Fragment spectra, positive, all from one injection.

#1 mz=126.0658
strong (>30%): 84.0440 [C4H6NO+ loss of CH2N2] 126.0675 [precursor]
medium (5-30%): 84.0675 98.0608 124.0887
Assignment: Tentatively 2-amino-4-hydroxy-6-methylpyrimidine, Cc1cc(O)nc(N)n1 (C5H7N3O, [M+H]+). (p = 0.60). Observed at 603 s.
Candidates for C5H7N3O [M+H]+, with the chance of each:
  2-amino-4-hydroxy-6-methylpyrimidine, Cc1cc(O)nc(N)n1: 0.60
  1,2,3,6-tetrahydroimidazo[1,2-a]imidazol-5-one, O=C1CN=C2NCCN12: 0.03
  not listed: 0.37

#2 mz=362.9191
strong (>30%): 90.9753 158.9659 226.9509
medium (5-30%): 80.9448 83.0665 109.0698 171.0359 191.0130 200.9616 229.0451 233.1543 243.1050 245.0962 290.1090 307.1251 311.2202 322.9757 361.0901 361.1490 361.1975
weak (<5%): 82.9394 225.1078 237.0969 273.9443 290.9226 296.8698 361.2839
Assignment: Likely inorganic or metal-containing ion. (p = 0.80). Observed at 607 s.

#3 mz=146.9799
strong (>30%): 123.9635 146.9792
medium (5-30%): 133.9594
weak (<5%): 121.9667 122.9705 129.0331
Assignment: Likely inorganic or metal-containing ion. (p = 0.80). Observed at 608 s.

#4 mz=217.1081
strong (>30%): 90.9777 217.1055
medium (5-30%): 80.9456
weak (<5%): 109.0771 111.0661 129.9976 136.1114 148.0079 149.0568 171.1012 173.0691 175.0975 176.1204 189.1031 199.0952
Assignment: Likely inorganic or metal-containing ion. This scan alone may not settle the call. (p = 0.71). Observed at 611 s.

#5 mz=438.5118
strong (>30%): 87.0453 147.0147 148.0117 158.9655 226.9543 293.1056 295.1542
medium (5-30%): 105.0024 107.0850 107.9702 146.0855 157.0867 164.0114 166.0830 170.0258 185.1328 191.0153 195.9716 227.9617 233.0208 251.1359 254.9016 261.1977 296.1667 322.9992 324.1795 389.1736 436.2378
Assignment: Low-mass fragments fit 157.0867 C8H13O3+, 87.0453 C4H7O2+. Observed at 617 s.

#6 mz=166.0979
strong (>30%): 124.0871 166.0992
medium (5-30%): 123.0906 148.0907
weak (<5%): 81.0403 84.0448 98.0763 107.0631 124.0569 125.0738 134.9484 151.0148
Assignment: Mass differences fit C2H2O to 124.0871. Ranked ion formulas (unconfirmed): C8H12N3O+ (44% of fragment height). If right, neutral C8H11N3O, [M+H]+. Assuming C8H12N3O+: main product ions: 124.0871 C6H10N3+, 123.0906 C7H11N2+, 84.0448 C4H6NO+. Observed at 618 s.

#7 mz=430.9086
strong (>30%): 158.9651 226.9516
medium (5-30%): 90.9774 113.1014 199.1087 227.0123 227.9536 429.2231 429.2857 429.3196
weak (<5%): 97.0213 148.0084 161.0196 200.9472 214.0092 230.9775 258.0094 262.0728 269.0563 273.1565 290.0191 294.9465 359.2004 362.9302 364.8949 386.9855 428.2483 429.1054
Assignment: Likely inorganic or metal-containing ion. (p = 0.80). Observed at 620 s.

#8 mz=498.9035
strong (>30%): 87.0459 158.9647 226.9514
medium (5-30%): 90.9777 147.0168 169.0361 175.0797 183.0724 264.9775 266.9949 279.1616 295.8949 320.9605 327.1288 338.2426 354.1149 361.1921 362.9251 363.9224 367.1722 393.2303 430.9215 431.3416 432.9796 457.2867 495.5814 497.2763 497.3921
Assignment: Likely inorganic or metal-containing ion. This scan alone may not settle the call. (p = 0.54). Observed at 620 s.

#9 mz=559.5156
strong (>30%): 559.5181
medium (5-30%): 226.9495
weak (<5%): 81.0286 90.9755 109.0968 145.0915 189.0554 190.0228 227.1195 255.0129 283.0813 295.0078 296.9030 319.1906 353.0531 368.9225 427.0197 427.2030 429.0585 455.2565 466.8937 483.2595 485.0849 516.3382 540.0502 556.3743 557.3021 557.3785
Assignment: Ion formula probably C34H68N2NaO2+. This ion alone may not settle the call. Observed at 620 s.

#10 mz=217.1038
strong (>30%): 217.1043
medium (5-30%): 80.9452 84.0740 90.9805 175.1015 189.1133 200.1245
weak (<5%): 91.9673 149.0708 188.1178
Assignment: Likely inorganic or metal-containing ion. This scan alone may not settle the call. (p = 0.73). Observed at 622 s.

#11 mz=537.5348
strong (>30%): 282.2804 [C18H36NO+] 537.5353 [precursor]
medium (5-30%): 281.2953 [C18H37N2+] 283.2799 299.3070 [C18H39N2O+] 300.3094
weak (<5%): 170.0293
Assignment: [M+H]+ of C34H68N2O2; a weak lead is N-[2-(hexadecanoylamino)ethyl]hexadecanamide, CCCCCCCCCCCCCCCC(=O)NCCNC(=O)CCCCCCCCCCCCCCC or something close to it. (p = 0.68). Observed at 624 s.
Candidates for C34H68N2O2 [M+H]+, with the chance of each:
  N-[2-(hexadecanoylamino)ethyl]hexadecanamide, CCCCCCCCCCCCCCCC(=O)NCCNC(=O)CCCCCCCCCCCCCCC: 0.68
  not listed: 0.32

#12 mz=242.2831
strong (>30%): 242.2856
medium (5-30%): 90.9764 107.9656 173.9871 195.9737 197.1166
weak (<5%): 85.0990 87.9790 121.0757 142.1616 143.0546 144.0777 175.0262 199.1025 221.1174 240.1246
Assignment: The ion is C16H36N+. This scan alone may not settle the call. Observed at 625 s.

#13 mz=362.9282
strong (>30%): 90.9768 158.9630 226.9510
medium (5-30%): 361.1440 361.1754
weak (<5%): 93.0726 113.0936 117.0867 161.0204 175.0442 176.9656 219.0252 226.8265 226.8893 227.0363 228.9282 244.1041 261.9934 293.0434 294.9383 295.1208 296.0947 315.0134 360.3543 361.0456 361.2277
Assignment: Likely inorganic or metal-containing ion. (p = 0.80). Observed at 627 s.

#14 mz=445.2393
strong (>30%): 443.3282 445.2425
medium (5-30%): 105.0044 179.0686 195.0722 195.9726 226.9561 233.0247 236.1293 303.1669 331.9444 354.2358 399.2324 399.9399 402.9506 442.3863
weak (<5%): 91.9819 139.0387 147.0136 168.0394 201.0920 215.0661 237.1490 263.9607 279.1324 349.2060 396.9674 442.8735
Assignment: Mass differences fit CH2O2 to 399.2324. Low-mass fragments fit 168.0394 C6H6N3O3+. Observed at 627 s.

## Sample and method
Organism: Homo sapiens
Mass spectrometer: impact
Extract: ethanol-water (9:1)
Time: day 2
Material: feces
Clinical group: healthy
Method: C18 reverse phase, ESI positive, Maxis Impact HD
Project: Malawi Legume Study
